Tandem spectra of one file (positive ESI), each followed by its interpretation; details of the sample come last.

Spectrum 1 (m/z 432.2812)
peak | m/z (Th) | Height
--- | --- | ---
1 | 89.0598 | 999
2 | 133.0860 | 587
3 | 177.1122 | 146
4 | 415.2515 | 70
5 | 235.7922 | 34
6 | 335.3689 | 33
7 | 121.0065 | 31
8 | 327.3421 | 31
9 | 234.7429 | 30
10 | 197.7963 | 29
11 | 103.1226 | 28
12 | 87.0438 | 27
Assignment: [M+NH4]+ of C18H38O10, probably Nonaethylene glycol, OCCOCCOCCOCCOCCOCCOCCOCCOCCO. Likely class: Organooxygen compounds. (p = 0.87). Observed at 1.9 min.
Peaks:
- 177.1122 = C8H17O4+
- 133.0860 = C6H13O3+
- 89.0598 = C4H9O2+
Chance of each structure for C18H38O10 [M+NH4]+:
- Nonaethylene glycol, OCCOCCOCCOCCOCCOCCOCCOCCOCCO, p=0.87
- not listed, p=0.13

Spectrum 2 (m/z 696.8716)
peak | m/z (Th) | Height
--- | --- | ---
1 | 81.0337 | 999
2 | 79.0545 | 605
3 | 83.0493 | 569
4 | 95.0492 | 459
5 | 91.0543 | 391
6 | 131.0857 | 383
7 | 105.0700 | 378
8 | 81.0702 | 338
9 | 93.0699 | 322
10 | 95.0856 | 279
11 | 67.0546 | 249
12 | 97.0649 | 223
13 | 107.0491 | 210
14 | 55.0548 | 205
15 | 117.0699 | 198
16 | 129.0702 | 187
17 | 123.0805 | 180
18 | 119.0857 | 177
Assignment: Formula: undetermined. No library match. Observed at 2.0 min.

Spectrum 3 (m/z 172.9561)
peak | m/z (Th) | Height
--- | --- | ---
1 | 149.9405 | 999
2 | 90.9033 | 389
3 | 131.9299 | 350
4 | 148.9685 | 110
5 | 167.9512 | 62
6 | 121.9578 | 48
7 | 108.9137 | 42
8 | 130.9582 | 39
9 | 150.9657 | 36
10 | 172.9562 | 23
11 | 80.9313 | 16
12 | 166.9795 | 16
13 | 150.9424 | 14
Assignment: Reads as inorganic or metal-containing ion. (p = 0.80). Observed at 2.3 min.

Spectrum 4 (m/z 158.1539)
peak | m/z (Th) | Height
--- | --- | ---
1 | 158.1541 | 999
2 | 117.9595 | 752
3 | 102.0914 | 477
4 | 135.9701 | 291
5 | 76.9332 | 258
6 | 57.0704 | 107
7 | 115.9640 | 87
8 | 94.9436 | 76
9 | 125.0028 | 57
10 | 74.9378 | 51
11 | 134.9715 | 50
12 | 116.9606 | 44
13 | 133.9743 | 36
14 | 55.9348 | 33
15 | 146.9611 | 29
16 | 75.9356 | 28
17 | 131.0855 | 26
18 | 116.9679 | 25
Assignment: C9H20NO+; most likely C9H19NO as [M+H]+. No structure assigned. Observed at 2.3 min.

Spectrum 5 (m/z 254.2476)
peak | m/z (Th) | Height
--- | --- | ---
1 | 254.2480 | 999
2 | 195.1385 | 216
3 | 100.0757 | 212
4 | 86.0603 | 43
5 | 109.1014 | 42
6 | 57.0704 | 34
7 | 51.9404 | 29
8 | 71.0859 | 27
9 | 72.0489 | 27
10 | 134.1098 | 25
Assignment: C16H32NO+; most likely C16H31NO as [M+H]+. No structure assigned. (p = 0.74). Observed at 2.3 min.
Peaks:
- 254.2480 = C16H32NO+ precursor
- 134.1098 = C10H14+•
- 109.1014 = C8H13+
- 100.0757 = C5H10NO+
- 86.0603 = C4H8NO+
- 71.0859 = C5H11+
- 57.0704 = C4H9+

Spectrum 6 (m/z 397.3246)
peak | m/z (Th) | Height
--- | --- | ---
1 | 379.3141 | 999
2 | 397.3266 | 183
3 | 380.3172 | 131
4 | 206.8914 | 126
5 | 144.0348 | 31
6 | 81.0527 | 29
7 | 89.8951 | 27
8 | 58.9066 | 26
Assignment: Losses from the precursor: H2O to 379.3141. Formula candidates: C23H45N2OS+ 0.17. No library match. Observed at 2.4 min.

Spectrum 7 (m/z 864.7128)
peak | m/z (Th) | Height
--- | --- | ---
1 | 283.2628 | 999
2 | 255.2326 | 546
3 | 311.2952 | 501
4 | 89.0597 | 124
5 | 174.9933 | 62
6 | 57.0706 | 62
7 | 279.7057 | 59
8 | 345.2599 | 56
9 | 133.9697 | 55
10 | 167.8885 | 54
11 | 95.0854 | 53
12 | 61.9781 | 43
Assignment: Formula: undetermined. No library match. Observed at 2.5 min.

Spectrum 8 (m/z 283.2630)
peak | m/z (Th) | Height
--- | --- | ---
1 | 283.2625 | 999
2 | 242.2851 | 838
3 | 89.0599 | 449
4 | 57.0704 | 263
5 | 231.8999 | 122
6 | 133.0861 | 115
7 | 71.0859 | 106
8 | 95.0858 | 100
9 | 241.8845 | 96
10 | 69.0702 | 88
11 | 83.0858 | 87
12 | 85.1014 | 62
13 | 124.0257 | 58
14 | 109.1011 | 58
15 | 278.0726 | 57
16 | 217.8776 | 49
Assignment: Tentative composition C18H35O2+. Observed at 2.5 min.

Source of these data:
MS platform: Q Exactive
Method: C18 RP-UHPLC Q Exactive positive
Run type: blank
Study: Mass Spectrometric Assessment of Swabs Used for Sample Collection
Tags: Swab, metabolomics, GNPS, feces
